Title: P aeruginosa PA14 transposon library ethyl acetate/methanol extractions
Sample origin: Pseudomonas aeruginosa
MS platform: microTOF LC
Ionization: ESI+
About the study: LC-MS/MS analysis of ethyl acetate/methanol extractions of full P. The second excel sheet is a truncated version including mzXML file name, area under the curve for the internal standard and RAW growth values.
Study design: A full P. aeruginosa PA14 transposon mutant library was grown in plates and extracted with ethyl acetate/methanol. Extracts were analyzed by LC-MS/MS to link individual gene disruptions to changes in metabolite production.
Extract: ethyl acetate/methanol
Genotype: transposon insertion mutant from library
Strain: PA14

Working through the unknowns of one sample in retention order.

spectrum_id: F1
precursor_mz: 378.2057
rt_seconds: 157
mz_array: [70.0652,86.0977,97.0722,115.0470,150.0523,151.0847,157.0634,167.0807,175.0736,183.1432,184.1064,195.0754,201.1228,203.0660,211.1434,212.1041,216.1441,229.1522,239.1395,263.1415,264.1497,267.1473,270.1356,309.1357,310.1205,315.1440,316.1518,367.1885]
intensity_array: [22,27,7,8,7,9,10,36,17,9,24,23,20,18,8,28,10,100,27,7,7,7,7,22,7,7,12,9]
Tentative composition C19H28N3O5+. This scan alone may not settle the call. Estimated probability 0.75.
Peak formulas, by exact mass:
- 70.0652: C4H8N+
- 86.0977: C5H12N+
- 167.0807: C8H11N2O2+
- 184.1064: C8H14N3O2+
- 195.0754: C9H11N2O3+
- 201.1228: C9H17N2O3+
- 203.0660: C7H11N2O5+
- 211.1434: C11H19N2O2+
- 212.1041: C9H14N3O3+
- 229.1522: C11H21N2O3+
- 239.1395: C12H19N2O3+
- 264.1497: C17H18N3+
- 267.1473: C17H19N2O+
- 270.1356: C13H20NO5+
- 316.1518: C18H22NO4+

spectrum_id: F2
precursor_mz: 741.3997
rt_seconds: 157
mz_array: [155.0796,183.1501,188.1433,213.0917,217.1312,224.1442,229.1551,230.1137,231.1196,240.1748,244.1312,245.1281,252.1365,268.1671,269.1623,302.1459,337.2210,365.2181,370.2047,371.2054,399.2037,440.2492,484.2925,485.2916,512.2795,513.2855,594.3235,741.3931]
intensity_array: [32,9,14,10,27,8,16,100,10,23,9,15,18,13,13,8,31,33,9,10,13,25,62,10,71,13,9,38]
[M+H]+ of C36H52N8O9; a weak lead is CCC(C)C(NC(=O)C1CCCN1C(=O)CNC(=O)C1CCCN1C(=O)C(N)Cc1ccccc1)C(=O)N1CCCC1C(=O)NC(CC(N)=O)C(=O)O or something close to it. This scan alone may not settle the call. Estimated probability 0.57.
Peak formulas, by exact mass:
- 183.1501: C10H19N2O+
- 188.1433: C13H18N+
- 229.1551: C11H21N2O3+
- 240.1748: C17H22N+
- 741.3931: C36H53N8O9+ (precursor)
Chance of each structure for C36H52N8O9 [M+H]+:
- 57% CCC(C)C(NC(=O)C1CCCN1C(=O)CNC(=O)C1CCCN1C(=O)C(N)Cc1ccccc1)C(=O)N1CCCC1C(=O)NC(CC(N)=O)C(=O)O
- 43% not listed

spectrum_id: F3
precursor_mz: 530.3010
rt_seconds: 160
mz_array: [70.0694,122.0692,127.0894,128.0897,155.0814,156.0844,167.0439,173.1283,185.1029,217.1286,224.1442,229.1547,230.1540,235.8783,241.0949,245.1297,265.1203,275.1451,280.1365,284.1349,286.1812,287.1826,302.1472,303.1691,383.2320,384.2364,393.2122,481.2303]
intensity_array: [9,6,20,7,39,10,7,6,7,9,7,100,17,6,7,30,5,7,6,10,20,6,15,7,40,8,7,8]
[M+H]+ of C27H39N5O6; a weak lead is CCC(C)C(NC(=O)C1CCCN1C(=O)CNC(=O)C1CCCN1C(=O)C(N)Cc1ccccc1)C(=O)O or something close to it. Likely class: Polypeptides. Estimated probability 0.52.
Peak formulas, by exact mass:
- 155.0814: C7H11N2O2+
- 167.0439: C7H7N2O3+
- 173.1283: C8H17N2O2+
- 185.1029: C7H13N4O2+
- 217.1286: C8H17N4O3+
- 224.1442: C16H18N+
- 229.1547: C11H21N2O3+
- 230.1540: C15H20NO+
- 275.1451: C20H19O+
- 284.1349: C11H18N5O4+
- 286.1812: C18H24NO2+
- 393.2122: C19H29N4O5+
Chance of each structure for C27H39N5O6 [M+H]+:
- 36% CCC(C)C(NC(=O)C1CCCN1C(=O)CNC(=O)C1CCCN1C(=O)C(N)Cc1ccccc1)C(=O)O
- 8% CC(C)CC(NC(=O)C1CCCN1C(=O)CNC(=O)C1CCCN1C(=O)C(N)Cc1ccccc1)C(=O)O (in silico)
- 4% CCC(C)C(NC(=O)C1CCCN1C(=O)C(Cc1ccccc1)NC(=O)C1CCCN1C(=O)CN)C(=O)O
- 52% not listed

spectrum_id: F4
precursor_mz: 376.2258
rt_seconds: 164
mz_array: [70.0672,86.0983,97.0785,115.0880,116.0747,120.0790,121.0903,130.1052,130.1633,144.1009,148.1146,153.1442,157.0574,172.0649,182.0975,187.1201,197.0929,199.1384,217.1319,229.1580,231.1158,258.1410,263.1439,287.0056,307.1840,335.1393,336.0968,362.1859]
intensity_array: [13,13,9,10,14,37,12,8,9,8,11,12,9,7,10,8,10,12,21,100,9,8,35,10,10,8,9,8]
Tentative composition C20H30N3O4+. Estimated probability 0.58.
Peak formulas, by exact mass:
- 86.0983: C5H12N+
- 115.0880: C5H11N2O+
- 120.0790: C8H10N+
- 144.1009: C7H14NO2+
- 182.0975: C13H12N+
- 197.0929: C9H13N2O3+
- 217.1319: C13H17N2O+
- 229.1580: C16H21O+
- 231.1158: C18H15+
- 263.1439: C19H19O+
Chance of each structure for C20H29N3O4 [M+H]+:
- 35% Phe-Pro-Ile, CCC(C)C(NC(=O)C1CCCN1C(=O)C(N)Cc1ccccc1)C(=O)O
- 65% not listed

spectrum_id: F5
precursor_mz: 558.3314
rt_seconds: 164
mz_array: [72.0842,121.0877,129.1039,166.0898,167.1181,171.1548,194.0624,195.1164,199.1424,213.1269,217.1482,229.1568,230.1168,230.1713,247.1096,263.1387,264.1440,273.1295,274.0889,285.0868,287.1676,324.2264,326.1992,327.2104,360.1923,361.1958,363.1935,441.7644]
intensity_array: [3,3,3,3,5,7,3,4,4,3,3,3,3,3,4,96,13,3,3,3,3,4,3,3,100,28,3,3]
[M+H]+ of C29H43N5O6; probably CC(C)C(N)C(=O)NC(C(=O)N1CCCC1C(=O)N1CCCC1C(=O)NC(Cc1ccccc1)C(=O)O)C(C)C or a near isomer. Estimated probability 0.76.
Peak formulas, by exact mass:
- 167.1181: C9H15N2O+
- 263.1387: C14H19N2O3+
- 360.1923: C19H26N3O4+
Chance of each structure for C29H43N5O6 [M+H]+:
- 76% CC(C)C(N)C(=O)NC(C(=O)N1CCCC1C(=O)N1CCCC1C(=O)NC(Cc1ccccc1)C(=O)O)C(C)C
- 24% not listed

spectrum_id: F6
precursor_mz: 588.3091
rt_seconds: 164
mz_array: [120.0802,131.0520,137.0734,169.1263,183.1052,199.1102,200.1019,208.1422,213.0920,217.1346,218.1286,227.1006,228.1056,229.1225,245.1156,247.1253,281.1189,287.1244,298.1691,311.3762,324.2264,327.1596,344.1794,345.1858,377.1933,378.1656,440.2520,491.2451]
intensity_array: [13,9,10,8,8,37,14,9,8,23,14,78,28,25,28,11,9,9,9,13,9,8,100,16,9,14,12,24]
Likely formula C29H41N5O8 ([M+H]+, ion C29H42N5O8+). This scan alone may not settle the call. Estimated probability 0.86.
Peak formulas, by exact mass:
- 120.0802: C8H10N+
- 200.1019: C8H14N3O3+
- 213.0920: C14H13O2+
- 217.1346: C13H17N2O+
- 218.1286: C12H16N3O+
- 229.1225: C15H17O2+
- 247.1253: C17H15N2+
- 281.1189: C18H17O3+
- 327.1596: C20H23O4+
- 345.1858: C24H25O2+
- 491.2451: C24H35N4O7+

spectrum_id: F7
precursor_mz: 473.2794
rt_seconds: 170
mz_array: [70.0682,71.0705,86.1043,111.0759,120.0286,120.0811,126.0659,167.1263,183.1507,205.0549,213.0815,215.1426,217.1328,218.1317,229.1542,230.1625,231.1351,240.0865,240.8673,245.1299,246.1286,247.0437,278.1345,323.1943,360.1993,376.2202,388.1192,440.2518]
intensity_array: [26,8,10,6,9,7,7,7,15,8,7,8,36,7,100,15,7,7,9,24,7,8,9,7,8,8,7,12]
Likely formula C25H36N4O5 ([M+H]+, ion C25H37N4O5+). Likely class: Polypeptides. This scan alone may not settle the call. Estimated probability 0.82.
Peak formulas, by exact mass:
- 120.0286: C3H6NO4+
- 120.0811: C8H10N+
- 126.0659: C5H8N3O+
- 183.1507: C10H19N2O+
- 205.0549: C5H9N4O5+
- 215.1426: C15H19O+
- 217.1328: C13H17N2O+
- 229.1542: C11H21N2O3+
- 240.0865: C11H14NO5+
- 246.1286: C18H16N+
- 247.0437: C10H7N4O4+
- 323.1943: C17H27N2O4+
- 360.1993: C24H26NO2+
- 376.2202: C20H30N3O4+
Chance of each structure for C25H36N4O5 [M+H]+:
- 15% CCC(C)C(NC(=O)C1CCCN1C(=O)C(Cc1ccccc1)NC(=O)C1CCCN1)C(=O)O (in silico)
- 3% CC(C)CC(NC(=O)C1CCCN1C(=O)C(Cc1ccccc1)NC(=O)C1CCCN1)C(=O)O (in silico)
- 82% not listed

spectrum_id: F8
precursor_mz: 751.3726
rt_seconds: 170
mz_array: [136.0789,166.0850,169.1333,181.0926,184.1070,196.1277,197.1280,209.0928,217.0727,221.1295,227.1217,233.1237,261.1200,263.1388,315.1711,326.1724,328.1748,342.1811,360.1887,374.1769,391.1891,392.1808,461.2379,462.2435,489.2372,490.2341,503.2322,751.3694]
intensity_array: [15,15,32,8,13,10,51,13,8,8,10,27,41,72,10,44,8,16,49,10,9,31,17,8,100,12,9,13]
Tentative composition C38H51N6O10+. This scan alone may not settle the call. Estimated probability 0.51.
Peak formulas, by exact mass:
- 169.1333: C9H17N2O+
- 181.0926: C4H13N4O4+
- 184.1070: C8H14N3O2+
- 197.1280: C10H17N2O2+
- 209.0928: C10H13N2O3+
- 221.1295: C12H17N2O2+
- 227.1217: C7H19N2O6+
- 233.1237: C8H17N4O4+
- 261.1200: C9H17N4O5+
- 263.1388: C14H19N2O3+
- 751.3694: C38H51N6O10+ (precursor)
Chance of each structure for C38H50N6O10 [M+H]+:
- 35% CC(C)C(NC(=O)C1CCCN1C(=O)C(N)Cc1ccc(O)cc1)C(=O)NC(CCC(=O)O)C(=O)N1CCCC1C(=O)NC(Cc1ccccc1)C(=O)O
- 65% not listed

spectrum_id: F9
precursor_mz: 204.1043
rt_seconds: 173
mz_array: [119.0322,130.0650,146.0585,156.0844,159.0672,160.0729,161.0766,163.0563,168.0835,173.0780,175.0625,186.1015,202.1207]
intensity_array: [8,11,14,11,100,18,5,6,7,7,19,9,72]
Reads as calcium adduct ion (CaC9H19NNa+). Estimated probability 0.63.

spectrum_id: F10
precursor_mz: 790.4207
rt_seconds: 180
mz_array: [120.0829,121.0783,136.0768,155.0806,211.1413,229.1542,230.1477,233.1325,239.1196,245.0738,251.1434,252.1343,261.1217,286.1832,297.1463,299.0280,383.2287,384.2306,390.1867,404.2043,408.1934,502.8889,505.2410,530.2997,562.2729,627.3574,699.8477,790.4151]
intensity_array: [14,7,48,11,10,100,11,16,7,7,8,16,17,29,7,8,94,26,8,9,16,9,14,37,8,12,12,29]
[M+H]+ of C41H55N7O9; a weak lead is CCC(C)C(NC(=O)C1CCCN1C(=O)CNC(=O)C1CCCN1C(=O)C(Cc1ccccc1)NC(=O)C1CCCN1C(=O)C(N)Cc1ccc(O)cc1)C(=O)O or something close to it. Estimated probability 0.68.
Peak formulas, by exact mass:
- 136.0768: C8H10NO+
- 155.0806: C7H11N2O2+
- 211.1413: C6H19N4O4+
- 229.1542: C11H21N2O3+
- 230.1477: C10H20N3O3+
- 233.1325: C18H17+
- 239.1196: C15H15N2O+
- 252.1343: C12H18N3O3+
- 790.4151: C41H56N7O9+ (precursor)
Chance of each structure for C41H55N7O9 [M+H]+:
- 68% CCC(C)C(NC(=O)C1CCCN1C(=O)CNC(=O)C1CCCN1C(=O)C(Cc1ccccc1)NC(=O)C1CCCN1C(=O)C(N)Cc1ccc(O)cc1)C(=O)O
- 32% not listed

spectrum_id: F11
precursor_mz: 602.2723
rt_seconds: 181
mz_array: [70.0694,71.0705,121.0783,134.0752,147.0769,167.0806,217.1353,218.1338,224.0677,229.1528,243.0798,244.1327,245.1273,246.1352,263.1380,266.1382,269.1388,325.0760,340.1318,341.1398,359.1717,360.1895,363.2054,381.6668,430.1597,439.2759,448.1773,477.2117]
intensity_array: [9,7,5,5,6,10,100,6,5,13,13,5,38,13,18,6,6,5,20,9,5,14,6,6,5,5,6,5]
Tentative composition C29H40N5O7S+. This scan alone may not settle the call. Estimated probability 0.63.
Peak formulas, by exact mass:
- 121.0783: C4H13N2S+
- 134.0752: C4H12N3S+
- 147.0769: C5H11N2O3+
- 167.0806: C8H11N2O2+
- 229.1528: C11H21N2O3+
- 244.1327: C15H18NO2+
- 245.1273: C14H17N2O2+
Chance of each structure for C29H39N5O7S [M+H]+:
- 12% CSCCC(NC(=O)C1CCC(=O)N1)C(=O)N1CCCC1C(=O)NC(Cc1ccccc1)C(=O)N1CCCC1C(=O)O (in silico)
- 88% not listed

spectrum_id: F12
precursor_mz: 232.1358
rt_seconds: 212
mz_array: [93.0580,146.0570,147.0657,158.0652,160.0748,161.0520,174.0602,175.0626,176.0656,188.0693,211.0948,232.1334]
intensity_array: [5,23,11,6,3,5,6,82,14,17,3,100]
Likely formula C14H17NO2 ([M+H]+, ion C14H18NO2+). Estimated probability 0.80.
Peak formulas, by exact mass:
- 160.0748: C10H10NO+
- 188.0693: C11H10NO2+
- 232.1334: C14H18NO2+ (precursor)

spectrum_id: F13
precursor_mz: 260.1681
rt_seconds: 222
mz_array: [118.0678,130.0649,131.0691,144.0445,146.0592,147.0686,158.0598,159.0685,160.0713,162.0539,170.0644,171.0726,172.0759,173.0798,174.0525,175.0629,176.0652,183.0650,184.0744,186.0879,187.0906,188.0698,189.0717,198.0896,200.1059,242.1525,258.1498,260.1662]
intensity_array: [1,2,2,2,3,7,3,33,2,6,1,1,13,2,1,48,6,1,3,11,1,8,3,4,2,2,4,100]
Reads as calcium adduct ion (CaC15H26N+). Estimated probability 0.70.

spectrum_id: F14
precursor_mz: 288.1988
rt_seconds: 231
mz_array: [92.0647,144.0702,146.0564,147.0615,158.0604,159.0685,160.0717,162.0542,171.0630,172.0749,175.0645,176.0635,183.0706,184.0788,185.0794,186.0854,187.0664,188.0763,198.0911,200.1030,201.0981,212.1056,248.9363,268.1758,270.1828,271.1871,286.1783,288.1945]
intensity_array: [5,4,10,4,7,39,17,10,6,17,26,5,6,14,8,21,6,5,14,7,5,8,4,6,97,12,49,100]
Tentative composition C18H26NO2+. This scan alone may not settle the call. Estimated probability 0.87.
Peak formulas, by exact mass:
- 158.0604: C10H8NO+
- 162.0542: C9H8NO2+
- 172.0749: C11H10NO+
- 270.1828: C18H24NO+
- 288.1945: C18H26NO2+ (precursor)

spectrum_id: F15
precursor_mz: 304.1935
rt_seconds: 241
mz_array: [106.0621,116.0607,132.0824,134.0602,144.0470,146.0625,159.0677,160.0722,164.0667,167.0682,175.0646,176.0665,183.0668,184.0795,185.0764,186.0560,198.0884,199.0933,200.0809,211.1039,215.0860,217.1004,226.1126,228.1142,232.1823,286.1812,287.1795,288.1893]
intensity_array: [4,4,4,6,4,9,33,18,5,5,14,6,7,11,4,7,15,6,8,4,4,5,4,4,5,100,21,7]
Tentative composition C18H26NO3+. Estimated probability 0.55.
Peak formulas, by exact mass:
- 134.0602: C8H8NO+
- 167.0682: C9H11O3+
- 286.1812: C18H24NO2+
